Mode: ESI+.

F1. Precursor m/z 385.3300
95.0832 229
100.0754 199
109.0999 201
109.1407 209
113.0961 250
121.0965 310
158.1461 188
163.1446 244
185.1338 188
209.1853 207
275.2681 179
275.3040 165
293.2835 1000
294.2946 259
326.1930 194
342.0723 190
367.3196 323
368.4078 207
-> Tentatively the lipid MG 20:1 (C23H44O4, [M+H]+). Much of the strong signal is not assigned to this ion. RT = 479 s

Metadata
Source: Oculina patagonica
Instrument: maXis
Study design: Oculina patagonica corals and the pathogens Vibrio mediterranei and Vibrio coralliilyticus were studied alone and together, in petri-dish cultures and in coral experiments at 20 and 28 °C. Corals were uninfected, infected, or exposed to vibrios enclosed in dialysis membranes. The aim was to see how Vibrio competition changes coral metabolomes.
Run details: treatment: infected with both Vibrio species; method: C18 reversed phase, ESI positive, maXis Q-TOF; material: coral tissue; setting: 20 °C
Project: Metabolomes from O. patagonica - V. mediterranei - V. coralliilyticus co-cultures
